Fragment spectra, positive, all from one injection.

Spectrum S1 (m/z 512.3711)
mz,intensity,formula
86.096,999,C5H12N+
104.106,741,C5H14NO+
125.000,586,C2H6O4P+
60.080,297,C3H10N+
71.073,172,
58.065,100,C3H8N+
184.073,98,
155.063,94,
57.035,92,
56.050,85,C3H6N+
98.983,82,
57.069,74,C4H9+
71.084,69,
58.071,57,
83.047,53,
111.090,52,
73.028,52,C3H5O2+
61.084,52,
95.085,52,C7H11+
141.047,48,
85.027,48,C4H5O2+
140.040,47,
141.064,47,
377.308,46,
100.110,45,
70.072,45,
59.012,45,C2H3O2+
81.071,41,
Call: C25H55NO7P+; most likely C25H54NO7P as [M+H]+. No structure assigned. (p = 0.84). Retention time: 2.4 min.
Candidates for C25H54NO7P [M+H]+, with the chance of each: 1-O-(2-methoxyhexadecyl)-glycerol-3-phosphocholine, CCCCCCCCCCCCCCC(COCC(O)COP(=O)([O-])OCC[N+](C)(C)C)OC (0.22) | CCCCCCCCCCCCCCCC(C)(O)OCC(O)COP(=O)([O-])OCC[N+](C)(C)C (0.04) | other (0.74)

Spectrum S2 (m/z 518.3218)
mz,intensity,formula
104.106,999,C5H14NO+
86.096,871,C5H12N+
57.070,322,C4H9+
124.998,232,
60.081,192,C3H10N+
105.109,175,
79.054,168,C6H7+
95.084,122,
57.033,122,C3H5O+
132.100,118,
136.928,105,
55.054,104,C4H7+
184.074,90,
73.028,78,C3H5O2+
61.082,69,
93.032,68,
117.013,67,
71.074,66,
83.058,66,
118.918,65,
84.087,65,
170.073,65,
53.039,65,C4H5+
127.032,59,
102.925,57,
98.095,56,
71.085,55,C5H11+
93.069,55,C7H9+
92.055,54,
99.117,53,
98.984,52,
166.058,51,
232.068,48,
112.075,46,C6H10NO+
139.030,44,
Call: A weak lead: LPC 16:0, C24H50NO7P, [M+Na]+. (p = 0.57). Retention time: 2.4 min.

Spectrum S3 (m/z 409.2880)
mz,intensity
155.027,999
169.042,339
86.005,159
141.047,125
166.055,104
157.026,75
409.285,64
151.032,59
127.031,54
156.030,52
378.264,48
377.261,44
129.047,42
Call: Ranked ion formulas (unconfirmed): C23H41N2O2S+ (76% of fragment height). Retention time: 3.8 min.

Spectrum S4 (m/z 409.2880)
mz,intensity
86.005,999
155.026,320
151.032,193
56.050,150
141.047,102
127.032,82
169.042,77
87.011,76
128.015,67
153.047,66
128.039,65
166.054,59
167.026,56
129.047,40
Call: Ranked ion formulas (unconfirmed): C23H41N2O2S+ (97% of fragment height). The first would be C23H40N2O2S as [M+H]+. Assuming C23H41N2O2S+: fragment formulas: 169.042 C7H9N2OS+, 167.026 C7H7N2OS+, 155.026 C6H7N2OS+, 153.047 C7H9N2S+, 151.032 C7H7N2S+, 141.047 C6H9N2S+, 129.047 C5H9N2S+, 128.015 C5H6NOS+, 127.032 C5H7N2S+, 86.005 C3H4NS+, 56.050 C3H6N+. Retention time: 3.8 min.

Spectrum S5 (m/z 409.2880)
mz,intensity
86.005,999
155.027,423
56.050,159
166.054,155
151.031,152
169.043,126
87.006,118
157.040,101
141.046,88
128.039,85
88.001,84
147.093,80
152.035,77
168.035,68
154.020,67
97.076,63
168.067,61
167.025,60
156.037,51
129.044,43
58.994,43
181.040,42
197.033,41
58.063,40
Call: Ranked ion formulas (unconfirmed): C23H41N2O2S+ (54% of fragment height). Low-mass fragments fit 97.076 C5H9N2+, 56.050 C3H6N+. Retention time: 3.9 min.

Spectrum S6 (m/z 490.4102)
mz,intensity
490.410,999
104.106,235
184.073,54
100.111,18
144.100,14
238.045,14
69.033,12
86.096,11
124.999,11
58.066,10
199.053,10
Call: Ranked ion formulas (unconfirmed): C27H56NO6+ (82% of fragment height). Low-mass fragments fit 104.106 C5H14NO+, 100.111 C6H14N+. Often a marker: 104.106 (choline); isomers are possible. Retention time: 2.5 min.

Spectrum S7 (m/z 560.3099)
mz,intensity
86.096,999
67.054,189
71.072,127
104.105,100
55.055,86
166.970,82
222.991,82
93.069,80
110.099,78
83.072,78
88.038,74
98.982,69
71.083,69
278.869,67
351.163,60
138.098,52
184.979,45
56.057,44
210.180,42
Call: Low-mass fragments fit 93.069 C7H9+, 86.096 C5H12N+, 67.054 C5H7+. Often a marker: 86.096 (leucine or isoleucine immonium); isomers are possible. Retention time: 2.6 min.

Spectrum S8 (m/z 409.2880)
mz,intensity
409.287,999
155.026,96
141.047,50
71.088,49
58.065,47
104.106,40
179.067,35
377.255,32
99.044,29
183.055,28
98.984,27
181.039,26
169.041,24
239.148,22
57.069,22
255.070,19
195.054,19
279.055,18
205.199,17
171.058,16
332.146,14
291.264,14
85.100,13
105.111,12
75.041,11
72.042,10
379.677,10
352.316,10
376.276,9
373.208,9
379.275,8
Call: Low-mass fragments fit 104.106 C5H14NO+, 99.044 C5H7O2+, 85.100 C6H13+, 58.065 C3H8N+, 57.069 C4H9+. Often a marker: 104.106 (choline); isomers are possible. Retention time: 3.9 min.

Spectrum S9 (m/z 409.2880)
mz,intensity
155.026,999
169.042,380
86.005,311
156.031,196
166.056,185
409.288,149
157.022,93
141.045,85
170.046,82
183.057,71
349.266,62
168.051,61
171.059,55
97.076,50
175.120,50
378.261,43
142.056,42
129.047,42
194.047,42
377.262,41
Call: Ranked ion formulas (unconfirmed): C23H41N2O2S+ (74% of fragment height). Retention time: 3.9 min.

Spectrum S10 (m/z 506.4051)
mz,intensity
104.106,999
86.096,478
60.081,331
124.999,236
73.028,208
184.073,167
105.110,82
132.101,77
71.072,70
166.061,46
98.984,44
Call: Ranked ion formulas (unconfirmed): C27H56NO7+ (69% of fragment height). Low-mass fragments fit 104.106 C5H14NO+, 86.096 C5H12N+, 73.028 C3H5O2+, 60.081 C3H10N+. Often a marker: 104.106 (choline); isomers are possible. Retention time: 2.4 min.

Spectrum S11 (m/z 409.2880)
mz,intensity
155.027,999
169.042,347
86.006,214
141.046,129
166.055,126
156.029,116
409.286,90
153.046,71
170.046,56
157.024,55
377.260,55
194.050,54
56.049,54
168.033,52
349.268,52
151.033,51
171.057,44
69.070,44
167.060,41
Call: Ranked ion formulas (unconfirmed): C23H41N2O2S+ (67% of fragment height). Low-mass fragments fit 56.049 C3H6N+. Retention time: 3.8 min.

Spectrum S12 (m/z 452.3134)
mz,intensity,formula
280.299,999,C19H38N+
85.028,634,C4H5O2+
298.310,413,C19H40NO+
452.312,288,C22H47NO6P+ (precursor)
434.300,237,C22H45NO5P+ (loss of H2O)
435.306,133,
69.069,130,C5H9+
281.301,127,
111.116,117,C8H15+
60.081,117,C3H10N+
179.142,95,C12H19O+
155.008,87,
299.312,75,
97.099,69,
57.072,62,
83.085,62,C6H11+
136.012,62,
86.030,61,
309.671,60,
75.043,60,
59.049,55,C3H7O+
55.054,53,C4H7+
58.064,52,
243.117,48,
445.822,46,
142.025,46,C2H9NO4P+
71.087,46,
144.137,45,C8H18NO+
378.275,45,C19H41NO4P+ (loss of C3H6O2)
280.135,45,
377.296,44,
86.094,44,
61.085,42,
Call: A weak lead: LPE O-17:1, C22H46NO6P, [M+H]+. (p = 0.56). Retention time: 3.8 min.

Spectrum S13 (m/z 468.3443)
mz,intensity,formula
104.106,999,C5H14NO+
86.096,537,C5H12N+
60.081,220,C3H10N+
184.073,204,
124.999,151,C2H6O4P+
166.062,70,C5H13NO3P+
71.085,58,C5H11+
105.109,58,
75.044,43,C3H7O2+
106.111,43,
87.100,43,
57.070,41,C4H9+
Call: Probably LPC O-15:0, C23H50NO6P, as [M+H]+. (p = 0.71). Retention time: 1.9 min.

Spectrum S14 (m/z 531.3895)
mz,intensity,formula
475.278,999,
104.106,913,C5H14NO+
531.390,503,C26H57N2NaO5P+ (precursor)
472.315,379,C23H48NNaO5P+ (loss of C3H9N)
348.325,326,C23H42NO+
86.096,312,C5H12N+
146.980,306,
473.317,153,
475.220,137,
184.073,123,
476.280,111,
349.326,94,
162.954,86,
Call: C26H57N2NaO5P+; most likely C26H57N2O5P as [M+Na]+. No structure assigned. A better scan would help confirm this. (p = 0.74). Retention time: 2.1 min.

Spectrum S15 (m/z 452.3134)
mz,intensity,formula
85.028,999,C4H5O2+
57.033,294,C3H5O+
69.070,212,C5H9+
141.046,180,
81.071,165,
157.041,153,
55.055,137,C4H7+
67.055,122,C5H7+
60.081,121,C3H10N+
57.069,103,C4H9+
86.031,97,
87.043,80,C4H7O2+
79.053,78,
98.986,76,
86.097,71,
109.099,70,
129.054,70,C6H9O3+
143.028,62,
84.078,58,
85.063,58,
140.040,56,
68.048,52,
72.042,49,
53.038,48,C4H5+
137.047,48,
155.027,47,
110.097,44,
143.045,43,
56.048,42,
99.013,41,
276.038,41,
Call: Tentative composition C22H47NO6P+. (p = 0.60). Retention time: 3.9 min.

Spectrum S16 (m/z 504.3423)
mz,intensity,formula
104.106,999,C5H14NO+
86.096,380,C5H12N+
168.077,330,
60.080,200,C3H10N+
146.981,186,C2H5NaO4P+
445.268,174,C21H43NaO6P+ (loss of C3H9N)
184.074,118,
446.272,85,
141.048,55,
155.062,52,
105.109,49,
87.100,41,
Call: Probably LPC O-16:0, C24H52NO6P, as [M+Na]+. (p = 0.71). Retention time: 2.8 min.

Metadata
Species: Tunicata
Mass spectrometer: 6545 Q-TOF LC/MS
Preparation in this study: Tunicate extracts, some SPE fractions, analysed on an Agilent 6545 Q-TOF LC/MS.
Material: tunicate
Method: Agilent 6545 Q-TOF LC/MS
Title: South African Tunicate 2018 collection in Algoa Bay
